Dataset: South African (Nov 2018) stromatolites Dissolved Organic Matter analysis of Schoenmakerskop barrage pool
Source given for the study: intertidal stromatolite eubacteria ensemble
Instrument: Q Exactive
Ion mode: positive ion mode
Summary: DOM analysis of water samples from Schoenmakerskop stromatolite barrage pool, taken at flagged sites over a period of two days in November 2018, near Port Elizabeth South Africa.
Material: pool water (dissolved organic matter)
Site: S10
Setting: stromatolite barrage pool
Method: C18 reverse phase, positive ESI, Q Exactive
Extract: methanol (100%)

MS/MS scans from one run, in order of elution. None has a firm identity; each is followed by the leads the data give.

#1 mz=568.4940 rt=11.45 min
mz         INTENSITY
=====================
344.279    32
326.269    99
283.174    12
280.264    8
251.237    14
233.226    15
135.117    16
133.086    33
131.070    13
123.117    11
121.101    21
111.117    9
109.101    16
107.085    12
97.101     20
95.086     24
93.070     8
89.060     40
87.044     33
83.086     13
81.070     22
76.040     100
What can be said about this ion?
Ion C34H66NO5+, likely [M+H]+ of C34H65NO5; structure open. Likely class: Carboxylic acids and derivatives. This scan alone may not settle the call.
Ranked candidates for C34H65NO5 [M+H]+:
- CC(C)CCCCCCCCCCCC(=O)OC(CCCCCCCCCCCC(C)C)CC(=O)NCC(=O)O (43%)
- none of these (57%)
Peaks:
- 76.040 C2H6NO2+
- 81.070 C6H9+
- 83.086 C6H11+
- 87.044 C4H7O2+
- 93.070 C7H9+
- 95.086 C7H11+
- 97.101 C7H13+
- 107.085 C8H11+
- 109.101 C8H13+
- 111.117 C8H15+
- 123.117 C9H15+
- 131.070 C6H11O3+
- 135.117 C10H15+
- 233.226 C17H29+
- 251.237 C17H31O+
- 280.264 C18H34NO+
- 326.269 C19H36NO3+
- 344.279 C19H38NO4+

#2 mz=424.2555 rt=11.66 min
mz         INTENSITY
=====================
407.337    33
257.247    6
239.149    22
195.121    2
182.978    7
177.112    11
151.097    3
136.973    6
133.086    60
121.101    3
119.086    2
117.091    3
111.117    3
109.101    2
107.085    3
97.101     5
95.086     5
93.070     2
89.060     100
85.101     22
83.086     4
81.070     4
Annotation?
Tentative composition C20H42NO4S2+. Another ion of the same compound would help confirm this.
Peaks:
- 85.101 C6H13+
- 95.086 C7H11+
- 97.101 C7H13+
- 136.973 C3H5O2S2+
- 182.978 C4H7O4S2+
- 257.247 C16H33O2+

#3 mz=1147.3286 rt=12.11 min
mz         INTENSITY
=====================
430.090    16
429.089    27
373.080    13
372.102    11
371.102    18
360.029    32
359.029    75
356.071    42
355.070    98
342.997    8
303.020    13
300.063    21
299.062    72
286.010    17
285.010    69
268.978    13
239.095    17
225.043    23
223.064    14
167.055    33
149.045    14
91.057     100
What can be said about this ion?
Likely siloxane background ion.

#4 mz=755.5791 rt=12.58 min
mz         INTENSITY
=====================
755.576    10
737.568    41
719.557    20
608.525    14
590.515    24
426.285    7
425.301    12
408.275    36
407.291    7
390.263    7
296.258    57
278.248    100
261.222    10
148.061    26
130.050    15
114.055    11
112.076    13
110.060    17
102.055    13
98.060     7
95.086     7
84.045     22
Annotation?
Mass differences fit H2O to 737.568, 2 H2O to 719.557. Candidate ion formulas, none certain: C42H79N2O9+, score 0.89. Top candidate: [M+H]+ of C42H78N2O9. If C42H79N2O9+: main product ions: 737.568 C42H77N2O8+, 719.557 C42H75N2O7+, 608.525 C37H70NO5+, 590.515 C37H68NO4+, 426.285 C23H40NO6+, 425.301 C23H41N2O5+, 408.275 C23H38NO5+, 407.291 C23H39N2O4+, 390.263 C23H36NO4+, 296.258 C18H34NO2+, 278.248 C18H32NO+, 261.222 C18H29O+, 148.061 C5H10NO4+, 130.050 C5H8NO3+, 114.055 C5H8NO2+, 112.076 C6H10NO+, 110.060 C6H8NO+, 102.055 C4H8NO2+, 98.060 C5H8NO+, 95.086 C7H11+, 84.045 C4H6NO+. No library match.
